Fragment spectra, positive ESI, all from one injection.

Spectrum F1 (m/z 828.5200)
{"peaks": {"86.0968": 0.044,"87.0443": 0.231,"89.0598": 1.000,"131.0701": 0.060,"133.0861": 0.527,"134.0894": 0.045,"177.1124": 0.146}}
[M+NH4]+ of C36H74O19; best candidate, uncertain: OCCOCCOCCOCCOCCOCCOCCOCCOCCOCCOCCOCCOCCOCCOCCOCCOCCOCCO. Class: Organooxygen compounds. (p = 0.70). Eluted at 3.0 min.
Fragment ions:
  177.1124: C8H17O4+
  133.0861: C6H13O3+
  131.0701: C6H11O3+
  89.0598: C4H9O2+
  87.0443: C4H7O2+
Ranked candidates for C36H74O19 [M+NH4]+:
  OCCOCCOCCOCCOCCOCCOCCOCCOCCOCCOCCOCCOCCOCCOCCOCCOCCOCCO: 0.70
  something else: 0.30

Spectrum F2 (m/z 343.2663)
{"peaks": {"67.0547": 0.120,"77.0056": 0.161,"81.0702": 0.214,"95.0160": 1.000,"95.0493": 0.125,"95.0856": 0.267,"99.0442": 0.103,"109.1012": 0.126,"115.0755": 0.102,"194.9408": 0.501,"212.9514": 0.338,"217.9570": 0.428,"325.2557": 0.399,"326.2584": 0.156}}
Losses from the precursor: H2O to 325.2557. Fragments with one fitting formula: 109.1012 C8H13+, 95.0856 C7H11+, 81.0702 C6H9+, 67.0547 C5H7+. Eluted at 3.0 min.

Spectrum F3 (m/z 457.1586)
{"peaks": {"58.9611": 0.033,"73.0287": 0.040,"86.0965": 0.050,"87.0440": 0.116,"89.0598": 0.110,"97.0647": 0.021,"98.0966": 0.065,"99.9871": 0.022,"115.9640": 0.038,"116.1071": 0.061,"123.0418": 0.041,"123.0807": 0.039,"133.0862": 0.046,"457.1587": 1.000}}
Fragments with one fitting formula: 98.0966 C6H12N+, 89.0598 C4H9O2+, 87.0440 C4H7O2+, 86.0965 C5H12N+, 73.0287 C3H5O2+. Eluted at 3.0 min.

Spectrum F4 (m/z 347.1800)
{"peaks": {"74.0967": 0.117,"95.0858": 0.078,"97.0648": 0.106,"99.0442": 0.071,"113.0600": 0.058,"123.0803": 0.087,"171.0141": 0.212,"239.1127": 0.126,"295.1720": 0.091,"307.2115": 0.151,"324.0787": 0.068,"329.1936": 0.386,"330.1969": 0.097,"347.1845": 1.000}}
Fragments with one fitting formula: 95.0858 C7H11+, 74.0967 C4H12N+. Eluted at 3.0 min.

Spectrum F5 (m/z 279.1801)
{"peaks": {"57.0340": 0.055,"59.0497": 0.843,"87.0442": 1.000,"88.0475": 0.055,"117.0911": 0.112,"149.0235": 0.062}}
C13H27O6+; most likely C13H26O6 as [M+H]+. No structure assigned. (p = 0.81). Eluted at 3.0 min.
Fragment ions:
  117.0911: C6H13O2+
  87.0442: C4H7O2+
  59.0497: C3H7O+
  57.0340: C3H5O+
Ranked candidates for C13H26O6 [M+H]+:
  CC(O)COC(C)COC(C)COC(C)COC=O (in silico): 0.11
  CC(COC(C)COC(C)COC(C)CO)OC=O (in silico): 0.03
  something else: 0.86

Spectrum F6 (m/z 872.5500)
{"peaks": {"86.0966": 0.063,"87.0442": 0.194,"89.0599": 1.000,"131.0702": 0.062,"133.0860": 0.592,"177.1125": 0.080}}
[M+NH4]+ of C38H78O20, probably OCCOCCOCCOCCOCCOCCOCCOCCOCCOCCOCCOCCOCCOCCOCCOCCOCCOCCOCCO. Class: Organooxygen compounds. (p = 0.72). Eluted at 3.0 min.
Fragment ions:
  177.1125: C8H17O4+ (*CCOCCOCCOCCO)
  133.0860: C6H13O3+ (*CCOCCOCCO)
  131.0702: C6H11O3+
  89.0599: C4H9O2+ (*CCOCCO)
  87.0442: C4H7O2+
Ranked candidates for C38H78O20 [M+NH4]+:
  OCCOCCOCCOCCOCCOCCOCCOCCOCCOCCOCCOCCOCCOCCOCCOCCOCCOCCOCCO: 0.72
  something else: 0.28

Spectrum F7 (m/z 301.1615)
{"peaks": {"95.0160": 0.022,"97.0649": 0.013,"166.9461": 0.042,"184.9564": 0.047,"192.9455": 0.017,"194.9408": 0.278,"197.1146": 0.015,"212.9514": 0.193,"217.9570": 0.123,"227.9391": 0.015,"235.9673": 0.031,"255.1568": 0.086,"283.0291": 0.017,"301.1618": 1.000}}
Ion formula C13H26NaO6+; adduct and structure open. This ion alone may not settle the call. Eluted at 3.0 min.

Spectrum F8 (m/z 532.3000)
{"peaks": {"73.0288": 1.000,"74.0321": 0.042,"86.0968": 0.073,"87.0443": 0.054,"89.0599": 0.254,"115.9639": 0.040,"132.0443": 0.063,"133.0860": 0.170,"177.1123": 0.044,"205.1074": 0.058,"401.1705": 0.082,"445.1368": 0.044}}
Fragments with one fitting formula: 89.0599 C4H9O2+, 87.0443 C4H7O2+, 86.0968 C5H12N+, 73.0288 C3H5O2+. Eluted at 3.0 min.

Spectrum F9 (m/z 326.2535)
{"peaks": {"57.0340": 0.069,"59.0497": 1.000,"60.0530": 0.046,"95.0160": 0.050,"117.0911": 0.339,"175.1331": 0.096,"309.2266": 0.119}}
[M+NH4]+ of C15H32O6; best candidate, uncertain: PPG (5), CC(O)COC(C)COC(C)COC(C)COC(C)CO. Class: Organooxygen compounds. (p = 0.70). Eluted at 3.0 min.
Fragment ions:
  309.2266: C15H33O6+ (NH3 lost)
  175.1331: C9H19O3+
  117.0911: C6H13O2+
  59.0497: C3H7O+
  57.0340: C3H5O+
Ranked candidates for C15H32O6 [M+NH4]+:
  PPG (5), CC(O)COC(C)COC(C)COC(C)COC(C)CO: 0.70
  OCCCOCCCOCCCOCCCOCCCO: 0.09
  CC(O)COCC(C)OC(C)COCC(C)OC(C)CO: 0.03
  something else: 0.18

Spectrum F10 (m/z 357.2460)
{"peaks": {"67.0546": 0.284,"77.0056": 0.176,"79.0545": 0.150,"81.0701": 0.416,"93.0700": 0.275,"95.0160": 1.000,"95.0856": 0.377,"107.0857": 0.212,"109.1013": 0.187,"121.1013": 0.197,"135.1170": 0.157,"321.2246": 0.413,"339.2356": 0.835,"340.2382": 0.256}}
Losses from the precursor: H2O to 339.2356, 2 H2O to 321.2246. Candidate ion formulas, none certain: C20H37O3S+ (91% of fragment height). If C20H37O3S+: main product ions: 339.2356 C20H35O2S+, 321.2246 C20H33OS+, 135.1170 C10H15+, 121.1013 C9H13+, 109.1013 C8H13+, 107.0857 C8H11+, 95.0856 C7H11+, 95.0160 C2H7O2S+, 93.0700 C7H9+, 81.0701 C6H9+, 79.0545 C6H7+, 77.0056 C2H5OS+, 67.0546 C5H7+. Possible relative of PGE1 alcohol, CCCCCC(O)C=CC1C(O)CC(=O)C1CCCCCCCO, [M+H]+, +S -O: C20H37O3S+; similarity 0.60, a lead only. Eluted at 3.0 min.

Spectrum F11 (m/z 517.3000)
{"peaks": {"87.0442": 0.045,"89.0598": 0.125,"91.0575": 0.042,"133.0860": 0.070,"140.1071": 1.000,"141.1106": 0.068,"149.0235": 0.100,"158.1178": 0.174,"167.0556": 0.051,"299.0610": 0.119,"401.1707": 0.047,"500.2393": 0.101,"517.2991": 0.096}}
Tentative composition C25H42N4NaO6+. This ion alone may not settle the call. (p = 0.82). Eluted at 3.0 min.
Fragment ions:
  517.2991: precursor
  401.1707: C19H26N2NaO6+
  158.1178: C8H16NO2+
  149.0235: C8H5O3+
  140.1071: C8H14NO+
  87.0442: C4H7O2+

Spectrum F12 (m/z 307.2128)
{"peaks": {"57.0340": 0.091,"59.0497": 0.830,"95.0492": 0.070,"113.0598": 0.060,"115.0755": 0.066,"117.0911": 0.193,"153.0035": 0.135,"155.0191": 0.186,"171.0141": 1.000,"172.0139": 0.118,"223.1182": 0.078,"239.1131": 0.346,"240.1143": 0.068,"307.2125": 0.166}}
Tentative composition C15H31O6+. This ion alone may not settle the call. Some main peaks are unassigned, so the spectrum may be mixed. Eluted at 3.1 min.

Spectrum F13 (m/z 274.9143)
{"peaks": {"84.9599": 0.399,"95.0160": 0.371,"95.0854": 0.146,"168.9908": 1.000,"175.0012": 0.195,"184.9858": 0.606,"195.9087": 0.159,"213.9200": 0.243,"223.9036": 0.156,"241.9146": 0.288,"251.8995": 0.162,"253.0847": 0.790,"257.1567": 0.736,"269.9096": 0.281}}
Unknown. Eluted at 3.1 min.

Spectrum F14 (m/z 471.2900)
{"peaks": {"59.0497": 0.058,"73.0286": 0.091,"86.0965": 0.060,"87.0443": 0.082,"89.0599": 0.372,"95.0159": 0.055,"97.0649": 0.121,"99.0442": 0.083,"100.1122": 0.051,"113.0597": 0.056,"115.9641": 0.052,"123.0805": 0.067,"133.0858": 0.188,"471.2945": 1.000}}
Fragments with one fitting formula: 100.1122 C6H14N+, 89.0599 C4H9O2+, 87.0443 C4H7O2+, 86.0965 C5H12N+, 73.0286 C3H5O2+, 59.0497 C3H7O+. Candidate ion formulas, none certain: C24H43N2O5S+ (80% of fragment height). Eluted at 3.1 min.

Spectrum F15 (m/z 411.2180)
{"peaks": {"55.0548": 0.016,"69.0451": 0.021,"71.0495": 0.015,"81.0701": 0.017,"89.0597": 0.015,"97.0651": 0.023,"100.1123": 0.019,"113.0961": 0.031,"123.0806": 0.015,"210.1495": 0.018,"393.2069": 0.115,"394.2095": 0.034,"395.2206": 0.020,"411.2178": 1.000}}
Losses from the precursor: H2O to 393.2069. Candidate ion formulas, none certain: C23H28FN4O2+ (85% of fragment height). If right, neutral C23H27FN4O2, [M+H]+. If C23H28FN4O2+: peaks explained: 393.2069 C23H26FN4O+, 210.1495 C12H20NO2+, 123.0806 C8H11O+, 113.0961 C7H13O+, 100.1123 C6H14N+, 97.0651 C6H9O+, 81.0701 C6H9+, 71.0495 C4H7O+, 69.0451 C3H5N2+, 55.0548 C4H7+. Eluted at 3.1 min.

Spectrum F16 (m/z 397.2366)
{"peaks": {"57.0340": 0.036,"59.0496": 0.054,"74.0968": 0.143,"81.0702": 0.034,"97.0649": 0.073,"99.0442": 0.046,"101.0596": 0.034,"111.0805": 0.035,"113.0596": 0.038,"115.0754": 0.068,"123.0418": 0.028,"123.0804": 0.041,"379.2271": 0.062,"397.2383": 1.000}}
Losses from the precursor: H2O to 379.2271. Fragments with one fitting formula: 81.0702 C6H9+, 74.0968 C4H12N+, 59.0496 C3H7O+, 57.0340 C3H5O+. Eluted at 3.1 min.

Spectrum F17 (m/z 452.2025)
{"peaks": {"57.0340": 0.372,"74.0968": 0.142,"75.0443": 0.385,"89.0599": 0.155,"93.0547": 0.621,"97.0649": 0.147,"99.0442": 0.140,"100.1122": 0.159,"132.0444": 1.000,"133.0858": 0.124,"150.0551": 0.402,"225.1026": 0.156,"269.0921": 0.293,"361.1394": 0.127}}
Losses from the precursor: C3H9NO2 to 361.1394. Fragments with one fitting formula: 100.1122 C6H14N+, 93.0547 C3H9O3+, 89.0599 C4H9O2+, 75.0443 C3H7O2+, 74.0968 C4H12N+, 57.0340 C3H5O+. Candidate ion formulas, none certain: C21H30N3O8+ (87% of fragment height). Eluted at 3.1 min.

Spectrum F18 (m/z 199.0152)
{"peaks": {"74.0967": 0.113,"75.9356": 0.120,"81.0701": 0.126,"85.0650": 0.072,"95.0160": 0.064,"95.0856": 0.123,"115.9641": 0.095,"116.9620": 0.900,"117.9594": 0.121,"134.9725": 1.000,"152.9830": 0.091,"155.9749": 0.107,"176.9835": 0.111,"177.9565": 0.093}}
Likely inorganic or metal-containing ion. (p = 0.80). Eluted at 3.1 min.

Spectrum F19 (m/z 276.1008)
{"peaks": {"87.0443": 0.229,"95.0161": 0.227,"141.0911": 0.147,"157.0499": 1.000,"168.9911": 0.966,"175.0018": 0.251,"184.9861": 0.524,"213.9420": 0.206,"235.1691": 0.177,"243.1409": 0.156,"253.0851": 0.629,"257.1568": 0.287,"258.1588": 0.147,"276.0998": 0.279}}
Fragments with one fitting formula: 87.0443 C4H7O2+. Eluted at 3.1 min.

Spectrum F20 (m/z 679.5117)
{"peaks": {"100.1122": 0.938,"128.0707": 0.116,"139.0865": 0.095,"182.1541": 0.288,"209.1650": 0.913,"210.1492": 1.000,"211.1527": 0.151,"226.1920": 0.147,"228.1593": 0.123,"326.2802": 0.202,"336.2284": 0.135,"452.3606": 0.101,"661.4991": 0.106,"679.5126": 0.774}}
[M+H]+ of C36H66N6O6; a weak lead is O=C1CCCCC(=O)NCCCCCCNC(=O)CCCCC(=O)NCCCCCCNC(=O)CCCCC(=O)NCCCCCCN1 or something close to it. Class: Lactams. (p = 0.51). Eluted at 3.1 min.
Fragment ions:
  679.5126: precursor
  661.4991: C36H65N6O5+ (H2O lost)
  452.3606: C24H46N5O3+
  336.2284: C18H30N3O3+
  326.2802: C18H36N3O2+
  228.1593: C12H22NO3+
  226.1920: C12H24N3O+
  210.1492: C12H20NO2+
  209.1650: C12H21N2O+
  182.1541: C11H20NO+
  139.0865: C7H11N2O+
  128.0707: C6H10NO2+
  100.1122: C6H14N+
Ranked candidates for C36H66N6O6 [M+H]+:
  O=C1CCCCC(=O)NCCCCCCNC(=O)CCCCC(=O)NCCCCCCNC(=O)CCCCC(=O)NCCCCCCN1: 0.35
  something else: 0.65

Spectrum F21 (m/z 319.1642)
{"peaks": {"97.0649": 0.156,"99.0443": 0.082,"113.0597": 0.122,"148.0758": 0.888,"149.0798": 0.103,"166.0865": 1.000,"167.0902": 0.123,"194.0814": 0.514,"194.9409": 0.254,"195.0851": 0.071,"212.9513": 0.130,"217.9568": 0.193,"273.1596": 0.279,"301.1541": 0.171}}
C17H23N2O4+; most likely C17H22N2O4 as [M+H]+. No structure assigned. (p = 0.88). Eluted at 3.1 min.
Fragment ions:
  301.1541: C17H21N2O3+ (H2O lost)
  273.1596: C16H21N2O2+ (CH2O2 lost)
  194.0814: C10H12NO3+
  166.0865: C9H12NO2+
  148.0758: C9H10NO+
  113.0597: C6H9O2+
  99.0443: C5H7O2+
  97.0649: C6H9O+

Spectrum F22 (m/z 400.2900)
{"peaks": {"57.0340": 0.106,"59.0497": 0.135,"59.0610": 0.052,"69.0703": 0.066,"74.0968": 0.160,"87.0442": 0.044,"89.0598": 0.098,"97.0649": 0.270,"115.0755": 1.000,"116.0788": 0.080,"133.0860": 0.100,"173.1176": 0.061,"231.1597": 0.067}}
Fragments with one fitting formula: 89.0598 C4H9O2+, 74.0968 C4H12N+, 69.0703 C5H9+, 59.0610 C2H7N2+, 59.0497 C3H7O+, 57.0340 C3H5O+. Candidate ion formulas, none certain: C22H42NO3S+ (84% of fragment height). Eluted at 3.1 min.

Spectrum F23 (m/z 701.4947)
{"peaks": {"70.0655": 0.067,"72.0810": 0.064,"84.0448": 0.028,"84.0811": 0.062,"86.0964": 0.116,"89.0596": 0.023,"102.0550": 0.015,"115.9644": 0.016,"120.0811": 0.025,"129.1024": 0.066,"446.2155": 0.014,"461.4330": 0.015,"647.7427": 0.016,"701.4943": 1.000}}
[M+Na]+ of C36H66N6O6; a weak lead is O=C1CCCCC(=O)NCCCCCCNC(=O)CCCCC(=O)NCCCCCCNC(=O)CCCCC(=O)NCCCCCCN1 or something close to it. Class: Lactams. This ion alone may not settle the call. (p = 0.50). Eluted at 3.1 min.
Fragment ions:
  701.4943: precursor
  446.2155: C20H31N4NaO6+•
  129.1024: C6H13N2O+
  120.0811: C8H10N+
  102.0550: C4H8NO2+
  86.0964: C5H12N+
  84.0811: C5H10N+
  84.0448: C4H6NO+
  72.0810: C4H10N+
  70.0655: C4H8N+

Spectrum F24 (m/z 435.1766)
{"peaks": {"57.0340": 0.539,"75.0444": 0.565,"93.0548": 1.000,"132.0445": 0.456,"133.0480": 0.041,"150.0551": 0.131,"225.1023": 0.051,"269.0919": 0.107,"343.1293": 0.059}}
Tentative composition C21H27N2O8+. (p = 0.63). Eluted at 3.2 min.
Fragment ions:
  343.1293: C18H19N2O5+ (C3H8O3 lost)
  269.0919: C15H13N2O3+
  225.1023: C14H13N2O+
  150.0551: C8H8NO2+
  132.0445: C8H6NO+
  93.0548: C3H9O3+
  75.0444: C3H7O2+
  57.0340: C3H5O+
Ranked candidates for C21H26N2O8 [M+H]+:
  O=C(Nc1ccc(Cc2ccc(NC(=O)OCC(O)CO)cc2)cc1)OCC(O)CO (in silico): 0.18
  something else: 0.82

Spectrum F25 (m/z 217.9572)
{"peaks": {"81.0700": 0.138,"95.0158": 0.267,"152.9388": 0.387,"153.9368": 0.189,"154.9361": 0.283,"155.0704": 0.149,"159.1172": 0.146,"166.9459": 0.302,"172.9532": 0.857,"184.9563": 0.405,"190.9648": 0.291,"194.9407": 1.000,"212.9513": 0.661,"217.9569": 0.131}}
Likely inorganic or metal-containing ion. (p = 0.80). Eluted at 3.2 min.

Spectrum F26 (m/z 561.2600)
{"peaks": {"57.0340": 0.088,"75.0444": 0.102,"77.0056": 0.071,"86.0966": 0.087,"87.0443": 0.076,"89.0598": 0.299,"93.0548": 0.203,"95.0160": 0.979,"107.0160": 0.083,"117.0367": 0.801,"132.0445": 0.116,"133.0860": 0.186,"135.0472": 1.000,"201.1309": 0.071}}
Fragments with one fitting formula: 93.0548 C3H9O3+, 89.0598 C4H9O2+, 87.0443 C4H7O2+, 86.0966 C5H12N+, 75.0444 C3H7O2+, 57.0340 C3H5O+. Eluted at 3.2 min.

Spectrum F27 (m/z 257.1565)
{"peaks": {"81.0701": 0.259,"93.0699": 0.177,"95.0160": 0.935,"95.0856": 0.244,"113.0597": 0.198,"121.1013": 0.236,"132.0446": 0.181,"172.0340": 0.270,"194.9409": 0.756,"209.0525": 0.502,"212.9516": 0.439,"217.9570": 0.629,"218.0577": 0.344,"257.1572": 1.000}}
Tentative composition C14H23O4+. The selected precursor is its M+2 isotope peak. Eluted at 3.2 min.

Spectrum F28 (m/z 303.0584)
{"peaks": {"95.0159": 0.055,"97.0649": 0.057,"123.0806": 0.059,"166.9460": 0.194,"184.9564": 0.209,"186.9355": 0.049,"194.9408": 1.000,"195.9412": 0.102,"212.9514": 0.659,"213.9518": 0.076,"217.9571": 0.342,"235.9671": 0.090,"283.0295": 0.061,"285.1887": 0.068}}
Likely inorganic or metal-containing ion. (p = 0.80). Eluted at 3.2 min.

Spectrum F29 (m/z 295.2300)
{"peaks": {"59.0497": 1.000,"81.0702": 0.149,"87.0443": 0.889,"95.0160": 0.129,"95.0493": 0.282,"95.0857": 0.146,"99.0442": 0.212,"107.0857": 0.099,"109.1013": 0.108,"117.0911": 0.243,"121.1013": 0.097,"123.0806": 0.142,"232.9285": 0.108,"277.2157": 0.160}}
Fragments with one fitting formula: 95.0857 C7H11+, 87.0443 C4H7O2+, 81.0702 C6H9+, 59.0497 C3H7O+. Eluted at 3.2 min.

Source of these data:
MS platform: Q Exactive
Preparation in this study: Thermo Vanquish UHPLC coupled to Q Exactive, data-dependent acquisition, positive ionisation mode.
Run details: method: Q Exactive, Vanquish, DDA, positive mode
Dataset: cyclic peptide 94NPD2 - positive mode
Keywords: gnps
